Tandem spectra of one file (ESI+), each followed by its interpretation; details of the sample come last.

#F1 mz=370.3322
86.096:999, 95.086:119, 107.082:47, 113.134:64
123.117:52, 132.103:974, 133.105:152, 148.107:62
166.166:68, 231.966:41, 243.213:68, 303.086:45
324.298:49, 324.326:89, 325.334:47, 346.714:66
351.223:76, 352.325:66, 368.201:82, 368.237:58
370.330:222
Ion formula C22H44NO3+; adduct and structure open. This scan alone may not settle the call. Observed at 454 s.
Annotated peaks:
- 86.096 C5H12N+
- 123.117 C9H15+
- 132.103 C6H14NO2+
- 324.326 C21H42NO+
- 370.330 C22H44NO3+ (precursor)

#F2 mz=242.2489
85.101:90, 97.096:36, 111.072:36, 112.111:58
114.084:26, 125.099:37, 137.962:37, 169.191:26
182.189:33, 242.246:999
Ion formula C15H32NO+; adduct and structure open. This scan alone may not settle the call. Observed at 454 s.

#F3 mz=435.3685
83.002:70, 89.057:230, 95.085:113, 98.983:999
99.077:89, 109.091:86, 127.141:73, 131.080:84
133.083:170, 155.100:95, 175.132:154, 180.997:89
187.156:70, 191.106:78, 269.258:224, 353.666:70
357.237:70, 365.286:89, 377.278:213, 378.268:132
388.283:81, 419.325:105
Ion formula C24H51O6+; adduct and structure open. This scan alone may not settle the call. Some main peaks are unassigned, so the spectrum may be mixed. Observed at 441 s.

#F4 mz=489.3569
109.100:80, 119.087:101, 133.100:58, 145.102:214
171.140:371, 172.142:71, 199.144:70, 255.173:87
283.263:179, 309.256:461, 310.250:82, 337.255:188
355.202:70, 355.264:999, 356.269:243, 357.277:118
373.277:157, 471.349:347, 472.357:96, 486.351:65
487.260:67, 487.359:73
[M+H-H2O]+ of C30H50O6; a weak lead is CC(CCC(=O)OCCCCC(O)CO)C1CCC2C3CCC4CC(O)CCC4(C)C3CC(=O)C12C or something close to it. Class: Steroids and steroid derivatives. Observed at 441 s.
Candidates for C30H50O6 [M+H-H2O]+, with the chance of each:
- 43% CC(CCC(=O)OCCCCC(O)CO)C1CCC2C3CCC4CC(O)CCC4(C)C3CC(=O)C12C
- 33% CC(CCC(=O)OC(CO)CCCCO)C1CCC2C3CCC4CC(O)CCC4(C)C3CC(=O)C12C
- 24% not listed
Annotated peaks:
- 109.100 C8H13+
- 133.100 C10H13+
- 255.173 C18H23O+
- 283.263 C18H35O2+
- 309.256 C23H33+
- 355.264 C24H35O2+
- 357.277 C24H37O2+
- 471.349 C30H47O4+

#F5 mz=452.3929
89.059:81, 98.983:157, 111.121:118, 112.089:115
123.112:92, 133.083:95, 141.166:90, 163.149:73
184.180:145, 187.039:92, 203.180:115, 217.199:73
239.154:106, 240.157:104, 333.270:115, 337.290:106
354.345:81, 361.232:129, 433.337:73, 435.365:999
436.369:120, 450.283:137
Tentative composition C24H54NO6+. This scan alone may not settle the call. Observed at 441 s.

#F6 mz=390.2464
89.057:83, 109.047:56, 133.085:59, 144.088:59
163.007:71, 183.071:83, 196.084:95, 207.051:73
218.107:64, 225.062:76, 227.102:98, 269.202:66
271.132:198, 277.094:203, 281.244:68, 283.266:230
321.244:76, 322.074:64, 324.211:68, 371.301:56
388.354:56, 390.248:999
Tentative composition C23H36NO2S+. This scan alone may not settle the call. Observed at 450 s.

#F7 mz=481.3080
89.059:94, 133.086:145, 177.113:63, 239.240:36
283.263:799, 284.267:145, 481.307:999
Tentative composition C29H46KO3+. Another ion of the same compound would help confirm this. Observed at 445 s.
Annotated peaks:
- 283.263 C18H35O2+
- 481.307 C29H46KO3+ (precursor)

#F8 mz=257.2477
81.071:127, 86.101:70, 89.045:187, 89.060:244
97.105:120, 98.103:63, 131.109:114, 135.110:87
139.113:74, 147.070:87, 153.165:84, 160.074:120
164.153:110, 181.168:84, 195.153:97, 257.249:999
C16H33O2+; most likely C16H32O2 as [M+H]+. No structure assigned. Observed at 457 s.

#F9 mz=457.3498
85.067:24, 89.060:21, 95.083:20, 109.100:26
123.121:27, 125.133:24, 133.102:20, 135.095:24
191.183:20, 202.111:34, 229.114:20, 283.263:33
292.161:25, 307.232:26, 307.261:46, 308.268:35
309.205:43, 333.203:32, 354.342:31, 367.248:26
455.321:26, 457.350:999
Tentative composition C26H49O6+. This scan alone may not settle the call. Observed at 441 s.

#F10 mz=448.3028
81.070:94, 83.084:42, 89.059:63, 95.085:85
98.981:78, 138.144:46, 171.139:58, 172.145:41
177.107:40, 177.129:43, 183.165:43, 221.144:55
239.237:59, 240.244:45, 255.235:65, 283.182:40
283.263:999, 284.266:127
Tentative composition C26H42NO5+. This scan alone may not settle the call. Observed at 446 s.
Annotated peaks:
- 81.070 C6H9+
- 83.084 C6H11+
- 95.085 C7H11+
- 239.237 C16H31O+
- 283.263 C18H35O2+

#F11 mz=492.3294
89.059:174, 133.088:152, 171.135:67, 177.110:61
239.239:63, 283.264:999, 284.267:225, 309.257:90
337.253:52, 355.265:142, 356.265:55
Tentative composition C28H46NO6+. This scan alone may not settle the call. Observed at 443 s.
Annotated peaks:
- 283.264 C18H35O2+
- 309.257 C23H33+

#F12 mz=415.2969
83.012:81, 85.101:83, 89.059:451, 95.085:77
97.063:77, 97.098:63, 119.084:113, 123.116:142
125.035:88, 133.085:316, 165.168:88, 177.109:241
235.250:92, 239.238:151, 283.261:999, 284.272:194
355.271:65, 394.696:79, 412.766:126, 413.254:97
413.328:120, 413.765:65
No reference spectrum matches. Formula: undetermined. By mass alone: 123.116 C9H15+, 95.085 C7H11+, 89.059 C4H9O2+, 85.101 C6H13+, 83.012 C4H3O2+. Observed at 448 s.

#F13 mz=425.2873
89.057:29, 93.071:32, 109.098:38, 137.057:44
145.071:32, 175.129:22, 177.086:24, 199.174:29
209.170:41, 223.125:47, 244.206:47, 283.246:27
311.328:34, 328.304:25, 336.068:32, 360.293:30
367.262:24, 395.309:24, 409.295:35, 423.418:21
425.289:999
Tentative composition C22H42NaO6+. This scan alone may not settle the call. Observed at 453 s.

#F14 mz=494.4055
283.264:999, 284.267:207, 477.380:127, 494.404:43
Ion formula C26H56NO7+; adduct and structure open. Some main peaks are unassigned, so the spectrum may be mixed. Observed at 458 s.

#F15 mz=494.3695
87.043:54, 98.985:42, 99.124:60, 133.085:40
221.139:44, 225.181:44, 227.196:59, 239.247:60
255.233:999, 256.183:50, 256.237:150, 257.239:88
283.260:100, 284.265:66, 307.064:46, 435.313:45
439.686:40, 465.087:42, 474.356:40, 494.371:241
Tentative composition C29H52NO3S+. This scan alone may not settle the call. Observed at 448 s.

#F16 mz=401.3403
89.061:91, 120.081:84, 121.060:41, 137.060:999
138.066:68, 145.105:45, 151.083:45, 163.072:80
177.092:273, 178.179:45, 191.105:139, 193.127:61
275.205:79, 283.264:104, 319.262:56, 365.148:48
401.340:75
Tentative composition C27H45O2+. Observed at 456 s.
Candidates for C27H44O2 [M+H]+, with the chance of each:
- 14% CC(=CCCC(C)CCCC1(C)CCc2cc(O)cc(C)c2O1)CCCC(C)C
- 10% CC(=CCCC1(C)CCc2cc(O)cc(C)c2O1)CCCC(C)CCCC(C)C
- 7% CC(C)=CCCC(C)CCCC(C)CCCC1(C)CCc2cc(O)cc(C)c2O1
- 4% Cc1cc(O)cc2c1OC(C)(C=CCC(C)CCCC(C)CCCC(C)C)CC2
- 65% not listed
Annotated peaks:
- 137.060 C8H9O2+
- 191.105 C12H15O2+
- 283.264 C18H35O2+
- 319.262 C21H35O2+
- 401.340 C27H45O2+ (precursor)

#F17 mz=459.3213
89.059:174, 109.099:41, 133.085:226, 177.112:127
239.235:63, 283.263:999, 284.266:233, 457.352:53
Tentative composition C27H43N2O4+. This scan alone may not settle the call. Observed at 446 s.
Annotated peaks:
- 239.235 C16H31O+
- 283.263 C18H35O2+

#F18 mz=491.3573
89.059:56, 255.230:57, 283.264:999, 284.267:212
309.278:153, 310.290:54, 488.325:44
Likely CCCCCCCCCCCCCCCC(=O)OCCOCCOCCOCCOCC(=O)O or a close isomer (C26H50O8, [M+H]+). Class: Carboxylic acids and derivatives. Observed at 451 s.
Candidates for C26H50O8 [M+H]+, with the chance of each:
- 75% CCCCCCCCCCCCCCCC(=O)OCCOCCOCCOCCOCC(=O)O
- 25% not listed
Annotated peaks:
- 89.059 C4H9O2+
- 255.230 C16H31O2+
- 283.264 C18H35O2+
- 309.278 C20H37O2+

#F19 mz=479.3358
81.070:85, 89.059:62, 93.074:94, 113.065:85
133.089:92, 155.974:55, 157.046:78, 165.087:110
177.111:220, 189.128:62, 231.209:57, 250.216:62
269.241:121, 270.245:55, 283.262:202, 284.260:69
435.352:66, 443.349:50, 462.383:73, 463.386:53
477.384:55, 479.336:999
Tentative composition C28H47O6+. This scan alone may not settle the call. Observed at 441 s.

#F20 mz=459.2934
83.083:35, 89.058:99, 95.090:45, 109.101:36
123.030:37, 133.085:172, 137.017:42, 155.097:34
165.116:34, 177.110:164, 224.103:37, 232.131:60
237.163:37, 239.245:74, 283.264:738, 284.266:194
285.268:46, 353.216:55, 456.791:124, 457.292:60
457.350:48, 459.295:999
Tentative composition C24H43O8+. This scan alone may not settle the call. Observed at 447 s.
Annotated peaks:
- 109.101 C8H13+
- 133.085 C6H13O3+
- 237.163 C18H21+
- 283.264 C18H35O2+
- 353.216 C16H33O8+
- 459.295 C24H43O8+ (precursor)

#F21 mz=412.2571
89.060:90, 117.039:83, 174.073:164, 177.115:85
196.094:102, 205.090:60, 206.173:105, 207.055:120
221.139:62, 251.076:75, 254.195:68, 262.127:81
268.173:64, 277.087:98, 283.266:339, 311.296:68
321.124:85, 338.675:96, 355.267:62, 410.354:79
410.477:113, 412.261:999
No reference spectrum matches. Formula: undetermined. By mass alone: 89.060 C4H9O2+. Observed at 449 s.

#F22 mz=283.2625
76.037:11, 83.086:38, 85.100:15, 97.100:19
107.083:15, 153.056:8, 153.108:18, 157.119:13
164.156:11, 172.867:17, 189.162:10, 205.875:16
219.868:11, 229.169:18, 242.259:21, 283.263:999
Tentative composition C18H35O2+. Observed at 451 s.

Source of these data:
Organism: Homo sapiens
Acquired on: maXis
Study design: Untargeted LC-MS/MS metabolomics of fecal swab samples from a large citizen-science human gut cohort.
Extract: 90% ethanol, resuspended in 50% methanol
Material: feces
Project: AmericanGut3K dataset
Repository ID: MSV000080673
